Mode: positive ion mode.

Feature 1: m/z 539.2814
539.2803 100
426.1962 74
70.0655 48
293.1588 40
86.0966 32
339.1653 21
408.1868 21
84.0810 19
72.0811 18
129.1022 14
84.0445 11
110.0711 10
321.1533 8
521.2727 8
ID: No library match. No confident formula. By mass alone: 129.1022 C6H13N2O+, 110.0711 C5H8N3+, 86.0966 C5H12N+, 84.0810 C5H10N+, 84.0445 C4H6NO+, 72.0811 C4H10N+, 70.0655 C4H8N+. RT 2.5 min.

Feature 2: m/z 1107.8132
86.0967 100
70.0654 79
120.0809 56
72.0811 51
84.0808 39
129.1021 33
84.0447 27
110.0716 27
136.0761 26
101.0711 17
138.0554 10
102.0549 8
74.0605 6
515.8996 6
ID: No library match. No confident formula. By mass alone: 138.0554 C7H8NO2+, 136.0761 C8H10NO+, 129.1021 C6H13N2O+, 120.0809 C8H10N+, 110.0716 C5H8N3+, 102.0549 C4H8NO2+, 101.0711 C4H9N2O+, 86.0967 C5H12N+, 84.0808 C5H10N+, 84.0447 C4H6NO+, 74.0605 C3H8NO+, 72.0811 C4H10N+, 70.0654 C4H8N+. RT 5.1 min.

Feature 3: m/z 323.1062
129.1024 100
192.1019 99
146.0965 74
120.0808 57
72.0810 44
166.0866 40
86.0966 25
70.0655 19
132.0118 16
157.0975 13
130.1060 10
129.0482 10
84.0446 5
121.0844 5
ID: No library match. Candidate ion formulas, none certain: C15H19N2O4S+ (score 0.75, explains 92%). If right, neutral C15H18N2O4S, [M+H]+. Assuming C15H19N2O4S+: assigned ions: 192.1019 C11H14NO2+, 166.0866 C9H12NO2+, 157.0975 C7H13N2O2+, 146.0965 C10H12N+, 132.0118 C4H6NO2S+, 129.1024 C6H13N2O+, 129.0482 C5H9N2S+, 120.0808 C8H10N+, 86.0966 C5H12N+, 84.0446 C4H6NO+, 72.0810 C4H10N+, 70.0655 C4H8N+. RT 2.5 min.

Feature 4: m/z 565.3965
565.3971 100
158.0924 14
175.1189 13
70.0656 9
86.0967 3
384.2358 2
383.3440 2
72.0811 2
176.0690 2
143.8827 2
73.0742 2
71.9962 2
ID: [M+H]+ of C30H52N4O6; a weak lead is Arg-CA, CC(CCC(=O)NC(CCCNC(=N)N)C(=O)O)C1CCC2C3C(O)CC4CC(O)CCC4(C)C3CC(O)C12C or something close to it. Class: Steroids and steroid derivatives. Confidence 0.59. RT 4.1 min.
Ranked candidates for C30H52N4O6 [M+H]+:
- CC(CCC(=O)NC(N)=NCCCC(N)C(=O)O)C1CCC2C3C(O)CC4CC(O)CCC4(C)C3CC(O)C12C 11%
- Arg-CA, CC(CCC(=O)NC(CCCNC(=N)N)C(=O)O)C1CCC2C3C(O)CC4CC(O)CCC4(C)C3CC(O)C12C 4%
- other 85%
Assigned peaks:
- 70.0656 C4H8N+
- 72.0811 C4H10N+
- 86.0967 C5H12N+
- 158.0924 C6H12N3O2+
- 175.1189 C6H15N4O2+
- 565.3971 precursor

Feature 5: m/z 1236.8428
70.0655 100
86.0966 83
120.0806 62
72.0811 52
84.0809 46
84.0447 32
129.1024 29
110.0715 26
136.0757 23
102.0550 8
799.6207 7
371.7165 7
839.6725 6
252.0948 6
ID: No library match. No confident formula. By mass alone: 136.0757 C8H10NO+, 129.1024 C6H13N2O+, 120.0806 C8H10N+, 110.0715 C5H8N3+, 102.0550 C4H8NO2+, 86.0966 C5H12N+, 84.0809 C5H10N+, 84.0447 C4H6NO+, 72.0811 C4H10N+, 70.0655 C4H8N+. RT 4.6 min.

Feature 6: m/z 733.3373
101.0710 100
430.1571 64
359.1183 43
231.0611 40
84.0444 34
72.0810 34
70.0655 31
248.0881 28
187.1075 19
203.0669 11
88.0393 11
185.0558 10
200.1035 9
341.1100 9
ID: Best ion formula, uncertain: C29H49N8O14+. Confidence 0.66. RT 2.2 min.
Assigned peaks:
- 70.0655 C4H8N+
- 72.0810 C4H10N+
- 84.0444 C4H6NO+
- 88.0393 C3H6NO2+
- 101.0710 C4H9N2O+
- 185.0558 C7H9N2O4+
- 187.1075 C8H15N2O3+
- 200.1035 C8H14N3O3+
- 231.0611 C8H11N2O6+
- 248.0881 C8H14N3O6+

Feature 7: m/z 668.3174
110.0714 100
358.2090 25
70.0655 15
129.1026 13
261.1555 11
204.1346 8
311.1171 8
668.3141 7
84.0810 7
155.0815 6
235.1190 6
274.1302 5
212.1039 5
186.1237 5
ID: Ion C28H46N9O8S+, likely [M+H]+ of C28H45N9O8S; structure open. Confidence 0.81. RT 0.5 min.
Ranked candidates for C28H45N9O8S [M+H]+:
- CSCCC(NC(C)=O)C(=O)NC(Cc1cnc[nH]1)C(=O)N1CCCC1C(=O)NCC(=O)NCC(=O)NC(CCCCN)C(=O)O (in silico) 18%
- other 82%
Assigned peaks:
- 70.0655 C4H8N+
- 84.0810 C5H10N+
- 110.0714 C5H8N3+
- 129.1026 C6H13N2O+
- 155.0815 C7H11N2O2+
- 186.1237 C8H16N3O2+
- 204.1346 C8H18N3O3+
- 235.1190 C11H15N4O2+
- 261.1555 C10H21N4O4+
- 358.2090 C15H28N5O5+
- 668.3141 precursor

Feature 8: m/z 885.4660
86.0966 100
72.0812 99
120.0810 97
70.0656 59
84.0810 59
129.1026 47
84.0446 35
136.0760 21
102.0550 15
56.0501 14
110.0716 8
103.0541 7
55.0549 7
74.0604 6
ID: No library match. No confident formula. By mass alone: 136.0760 C8H10NO+, 129.1026 C6H13N2O+, 120.0810 C8H10N+, 110.0716 C5H8N3+, 103.0541 C8H7+, 102.0550 C4H8NO2+, 86.0966 C5H12N+, 84.0810 C5H10N+, 84.0446 C4H6NO+, 74.0604 C3H8NO+, 72.0812 C4H10N+, 70.0656 C4H8N+. RT 4.3 min.

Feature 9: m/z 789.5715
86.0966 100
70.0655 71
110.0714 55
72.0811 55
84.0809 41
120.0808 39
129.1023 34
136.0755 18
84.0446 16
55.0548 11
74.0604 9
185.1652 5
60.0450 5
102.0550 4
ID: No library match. No confident formula. By mass alone: 136.0755 C8H10NO+, 129.1023 C6H13N2O+, 120.0808 C8H10N+, 110.0714 C5H8N3+, 86.0966 C5H12N+, 84.0809 C5H10N+, 84.0446 C4H6NO+, 74.0604 C3H8NO+, 72.0811 C4H10N+, 70.0655 C4H8N+, 55.0548 C4H7+. RT 4.4 min.

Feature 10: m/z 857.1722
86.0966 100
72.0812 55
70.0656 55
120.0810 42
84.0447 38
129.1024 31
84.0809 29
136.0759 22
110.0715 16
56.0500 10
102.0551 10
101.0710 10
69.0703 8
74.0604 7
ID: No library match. No confident formula. By mass alone: 136.0759 C8H10NO+, 129.1024 C6H13N2O+, 120.0810 C8H10N+, 110.0715 C5H8N3+, 102.0551 C4H8NO2+, 101.0710 C4H9N2O+, 86.0966 C5H12N+, 84.0809 C5H10N+, 84.0447 C4H6NO+, 74.0604 C3H8NO+, 72.0812 C4H10N+, 70.0656 C4H8N+, 69.0703 C5H9+, 56.0500 C3H6N+. RT 4.9 min.

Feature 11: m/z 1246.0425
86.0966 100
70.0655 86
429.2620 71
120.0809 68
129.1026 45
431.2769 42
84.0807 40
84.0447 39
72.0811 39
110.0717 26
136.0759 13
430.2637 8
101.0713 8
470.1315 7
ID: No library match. No confident formula. By mass alone: 136.0759 C8H10NO+, 129.1026 C6H13N2O+, 120.0809 C8H10N+, 110.0717 C5H8N3+, 101.0713 C4H9N2O+, 86.0966 C5H12N+, 84.0807 C5H10N+, 84.0447 C4H6NO+, 72.0811 C4H10N+, 70.0655 C4H8N+. RT 4.6 min.

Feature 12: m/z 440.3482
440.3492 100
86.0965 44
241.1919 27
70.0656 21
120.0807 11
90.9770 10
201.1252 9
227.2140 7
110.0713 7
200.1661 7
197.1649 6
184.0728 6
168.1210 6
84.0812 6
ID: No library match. Candidate ion formulas, none certain: C24H46N3O4+ (score 0.30, explains 50%). By mass alone: 120.0807 C8H10N+, 110.0713 C5H8N3+, 86.0965 C5H12N+, 84.0812 C5H10N+, 70.0656 C4H8N+. RT 3.5 min.

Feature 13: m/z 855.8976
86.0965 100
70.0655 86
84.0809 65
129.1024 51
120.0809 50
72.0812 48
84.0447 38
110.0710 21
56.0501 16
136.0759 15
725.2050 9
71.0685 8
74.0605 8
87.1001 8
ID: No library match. No confident formula. By mass alone: 136.0759 C8H10NO+, 129.1024 C6H13N2O+, 120.0809 C8H10N+, 110.0710 C5H8N3+, 86.0965 C5H12N+, 84.0809 C5H10N+, 84.0447 C4H6NO+, 74.0605 C3H8NO+, 72.0812 C4H10N+, 70.0655 C4H8N+. RT 4.1 min.

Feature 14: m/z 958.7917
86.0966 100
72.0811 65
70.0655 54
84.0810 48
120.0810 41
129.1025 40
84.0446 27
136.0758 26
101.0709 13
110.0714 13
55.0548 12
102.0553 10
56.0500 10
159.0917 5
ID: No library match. No confident formula. By mass alone: 136.0758 C8H10NO+, 129.1025 C6H13N2O+, 120.0810 C8H10N+, 110.0714 C5H8N3+, 102.0553 C4H8NO2+, 101.0709 C4H9N2O+, 86.0966 C5H12N+, 84.0810 C5H10N+, 84.0446 C4H6NO+, 72.0811 C4H10N+, 70.0655 C4H8N+, 56.0500 C3H6N+. RT 4.7 min.

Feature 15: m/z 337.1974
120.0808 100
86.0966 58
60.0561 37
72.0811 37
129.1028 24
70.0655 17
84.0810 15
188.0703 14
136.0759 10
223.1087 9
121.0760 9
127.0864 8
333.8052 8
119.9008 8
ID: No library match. No confident formula. By mass alone: 136.0759 C8H10NO+, 129.1028 C6H13N2O+, 127.0864 C6H11N2O+, 121.0760 C7H9N2+, 120.0808 C8H10N+, 86.0966 C5H12N+, 84.0810 C5H10N+, 72.0811 C4H10N+, 70.0655 C4H8N+. RT 0.9 min.

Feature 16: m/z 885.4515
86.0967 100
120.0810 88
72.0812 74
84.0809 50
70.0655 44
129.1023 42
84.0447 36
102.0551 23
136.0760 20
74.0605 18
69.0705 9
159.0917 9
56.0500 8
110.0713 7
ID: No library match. No confident formula. By mass alone: 159.0917 C10H11N2+, 136.0760 C8H10NO+, 129.1023 C6H13N2O+, 120.0810 C8H10N+, 110.0713 C5H8N3+, 102.0551 C4H8NO2+, 86.0967 C5H12N+, 84.0809 C5H10N+, 84.0447 C4H6NO+, 74.0605 C3H8NO+, 72.0812 C4H10N+, 70.0655 C4H8N+, 56.0500 C3H6N+. RT 5.5 min.

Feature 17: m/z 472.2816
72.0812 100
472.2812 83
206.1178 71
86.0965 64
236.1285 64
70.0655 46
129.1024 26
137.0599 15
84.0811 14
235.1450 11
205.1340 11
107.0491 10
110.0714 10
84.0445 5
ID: Ion C26H38N3O5+, likely [M+H]+ of C26H37N3O5; structure open. Class: Phenols. This scan alone may not settle the call. Confidence 0.87. RT 2.8 min.
Ranked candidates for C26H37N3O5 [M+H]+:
- COc1cc(CCC(=O)NCCCN(CCCCN)C(=O)CCc2ccc(O)cc2)ccc1O (in silico) 10%
- COc1cc(CCC(=O)N(CCCCN)CCCNC(=O)CCc2ccc(O)cc2)ccc1O (in silico) 4%
- other 86%
Assigned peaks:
- 70.0655 C4H8N+
- 72.0812 C4H10N+
- 84.0445 C4H6NO+
- 84.0811 C5H10N+
- 86.0965 C5H12N+
- 107.0491 C7H7O+
- 110.0714 C5H8N3+
- 129.1024 C6H13N2O+
- 137.0599 C8H9O2+
- 205.1340 C12H17N2O+
- 206.1178 C12H16NO2+
- 235.1450 C13H19N2O2+
- 236.1285 C13H18NO3+
- 472.2812 precursor

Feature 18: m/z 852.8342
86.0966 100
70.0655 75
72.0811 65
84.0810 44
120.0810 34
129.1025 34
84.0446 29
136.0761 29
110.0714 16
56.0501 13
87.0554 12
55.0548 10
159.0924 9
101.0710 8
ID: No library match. No confident formula. By mass alone: 136.0761 C8H10NO+, 129.1025 C6H13N2O+, 120.0810 C8H10N+, 110.0714 C5H8N3+, 101.0710 C4H9N2O+, 87.0554 C3H7N2O+, 86.0966 C5H12N+, 84.0810 C5H10N+, 84.0446 C4H6NO+, 72.0811 C4H10N+, 70.0655 C4H8N+, 55.0548 C4H7+. RT 4.6 min.

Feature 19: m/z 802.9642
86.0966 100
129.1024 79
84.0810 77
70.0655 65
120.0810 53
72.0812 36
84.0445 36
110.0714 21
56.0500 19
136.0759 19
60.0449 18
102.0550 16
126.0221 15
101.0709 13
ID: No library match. No confident formula. By mass alone: 136.0759 C8H10NO+, 129.1024 C6H13N2O+, 120.0810 C8H10N+, 110.0714 C5H8N3+, 102.0550 C4H8NO2+, 101.0709 C4H9N2O+, 86.0966 C5H12N+, 84.0810 C5H10N+, 84.0445 C4H6NO+, 72.0812 C4H10N+, 70.0655 C4H8N+, 60.0449 C2H6NO+, 56.0500 C3H6N+. RT 3.7 min.

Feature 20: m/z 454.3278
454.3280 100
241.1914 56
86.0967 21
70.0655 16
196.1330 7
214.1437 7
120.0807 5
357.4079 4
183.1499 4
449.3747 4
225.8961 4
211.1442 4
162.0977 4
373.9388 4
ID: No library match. Candidate ion formulas, none certain: C24H44N3O5+ (score 0.82, explains 63%). If right, neutral C24H43N3O5, [M+H]+. Assuming C24H44N3O5+: fragments: 241.1914 C13H25N2O2+, 214.1437 C11H20NO3+, 211.1442 C11H19N2O2+, 196.1330 C11H18NO2+, 183.1499 C10H19N2O+, 120.0807 C8H10N+, 86.0967 C5H12N+, 70.0655 C4H8N+. RT 3.5 min.

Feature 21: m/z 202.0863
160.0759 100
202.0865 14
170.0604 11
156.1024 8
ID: Best ion formula, uncertain: C12H12NO2+. Confidence 0.50. RT 2.4 min.
Assigned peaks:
- 160.0759 C10H10NO+
- 170.0604 C11H8NO+
- 202.0865 precursor

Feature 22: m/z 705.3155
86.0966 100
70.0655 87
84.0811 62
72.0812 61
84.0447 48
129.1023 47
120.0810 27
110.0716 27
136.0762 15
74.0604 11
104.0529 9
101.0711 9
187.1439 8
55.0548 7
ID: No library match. Candidate ion formulas, none certain: C38H49N4O5S2+ (score 0.12, explains 92%). By mass alone: 136.0762 C8H10NO+, 129.1023 C6H13N2O+, 120.0810 C8H10N+, 110.0716 C5H8N3+, 101.0711 C4H9N2O+, 86.0966 C5H12N+, 84.0811 C5H10N+, 84.0447 C4H6NO+, 74.0604 C3H8NO+, 72.0812 C4H10N+, 70.0655 C4H8N+, 55.0548 C4H7+. RT 4.4 min.

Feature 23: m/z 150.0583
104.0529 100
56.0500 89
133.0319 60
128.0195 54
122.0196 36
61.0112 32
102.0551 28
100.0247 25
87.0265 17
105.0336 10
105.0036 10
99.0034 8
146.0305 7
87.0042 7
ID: Likely Methionine, CSCCC(N)C(=O)O or a close isomer (C5H11NO2S, [M+H]+). Class: Carboxylic acids and derivatives. Confidence 0.86. RT 4.2 min.
Ranked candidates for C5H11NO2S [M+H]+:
- Methionine, CSCCC(N)C(=O)O 48%
- other 52%
Assigned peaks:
- 56.0500 C3H6N+
- 61.0112 C2H5S+
- 87.0265 C4H7S+
- 102.0551 C4H8NO2+
- 104.0529 C4H10NS+
- 133.0319 C5H9O2S+

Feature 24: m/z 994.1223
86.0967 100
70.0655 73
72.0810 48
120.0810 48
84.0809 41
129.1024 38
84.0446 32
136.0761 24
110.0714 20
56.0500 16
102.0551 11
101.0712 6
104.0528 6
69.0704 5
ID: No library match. No confident formula. By mass alone: 136.0761 C8H10NO+, 129.1024 C6H13N2O+, 120.0810 C8H10N+, 110.0714 C5H8N3+, 102.0551 C4H8NO2+, 101.0712 C4H9N2O+, 86.0967 C5H12N+, 84.0809 C5H10N+, 84.0446 C4H6NO+, 72.0810 C4H10N+, 70.0655 C4H8N+, 56.0500 C3H6N+. RT 5.0 min.

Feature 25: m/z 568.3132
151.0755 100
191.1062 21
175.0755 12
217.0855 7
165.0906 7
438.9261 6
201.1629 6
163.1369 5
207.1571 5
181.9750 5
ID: Best ion formula, uncertain: C29H46NO10+. Confidence 0.66. RT 5.3 min.
Assigned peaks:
- 151.0755 C9H11O2+
- 165.0906 C10H13O2+
- 175.0755 C11H11O2+
- 191.1062 C12H15O2+
- 217.0855 C13H13O3+

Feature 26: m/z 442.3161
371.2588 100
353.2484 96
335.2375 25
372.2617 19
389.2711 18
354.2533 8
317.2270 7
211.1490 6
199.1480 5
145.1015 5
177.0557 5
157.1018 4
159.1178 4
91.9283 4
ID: Tentatively CC(CCC(=O)O)C1CCC2C3C(O)C(O)C4CC(O)CCC4(C)C3CC(O)C12C (C24H40O6, [M+NH4]+). Class: Steroids and steroid derivatives. Confidence 0.68. RT 3.9 min.
Ranked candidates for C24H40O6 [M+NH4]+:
- CC(CCC(=O)O)C1CCC2C3C(O)C(O)C4CC(O)CCC4(C)C3CC(O)C12C 68%
- CC(CCC(=O)O)C1CCC2C3C(O)CC4(O)CC(O)CCC4(C)C3CC(O)C12C 4%
- 2b-Hydroxycholate, CC(CCC(=O)O)C1CCC2C3C(O)CC4CC(O)C(O)CC4(C)C3CC(O)C12C 3%
- other 25%
Assigned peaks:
- 145.1015 C11H13+
- 157.1018 C12H13+
- 159.1178 C12H15+
- 177.0557 C10H9O3+
- 199.1480 C15H19+
- 211.1490 C16H19+
- 353.2484 C24H33O2+
- 371.2588 C24H35O3+

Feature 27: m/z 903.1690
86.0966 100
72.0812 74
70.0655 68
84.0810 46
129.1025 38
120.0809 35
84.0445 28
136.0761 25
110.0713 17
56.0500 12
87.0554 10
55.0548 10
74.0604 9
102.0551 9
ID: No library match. No confident formula. By mass alone: 136.0761 C8H10NO+, 129.1025 C6H13N2O+, 120.0809 C8H10N+, 110.0713 C5H8N3+, 102.0551 C4H8NO2+, 87.0554 C3H7N2O+, 86.0966 C5H12N+, 84.0810 C5H10N+, 84.0445 C4H6NO+, 74.0604 C3H8NO+, 72.0812 C4H10N+, 70.0655 C4H8N+, 56.0500 C3H6N+, 55.0548 C4H7+. RT 4.7 min.

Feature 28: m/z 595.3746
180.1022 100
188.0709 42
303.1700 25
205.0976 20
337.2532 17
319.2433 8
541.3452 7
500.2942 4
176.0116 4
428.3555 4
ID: Likely Trp-CA, CC(CCC(=O)NC(Cc1c[nH]c2ccccc12)C(=O)O)C1CCC2C3C(O)CC4CC(O)CCC4(C)C3CC(O)C12C or a close isomer (C35H50N2O6, [M+H]+). Class: Steroids and steroid derivatives. Confidence 0.73. RT 5.2 min.
Ranked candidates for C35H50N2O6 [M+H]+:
- Trp-CA, CC(CCC(=O)NC(Cc1c[nH]c2ccccc12)C(=O)O)C1CCC2C3C(O)CC4CC(O)CCC4(C)C3CC(O)C12C 21%
- other 79%
Assigned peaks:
- 180.1022 C10H14NO2+
- 188.0709 C11H10NO2+
- 205.0976 C11H13N2O2+
- 303.1700 C17H23N2O3+
- 319.2433 C24H31+
- 337.2532 C24H33O+

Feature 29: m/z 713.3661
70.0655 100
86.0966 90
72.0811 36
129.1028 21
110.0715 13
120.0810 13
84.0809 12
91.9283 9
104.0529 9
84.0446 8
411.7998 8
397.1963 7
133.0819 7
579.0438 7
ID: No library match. No confident formula. By mass alone: 129.1028 C6H13N2O+, 120.0810 C8H10N+, 110.0715 C5H8N3+, 86.0966 C5H12N+, 84.0809 C5H10N+, 84.0446 C4H6NO+, 72.0811 C4H10N+, 70.0655 C4H8N+. RT 3.4 min.
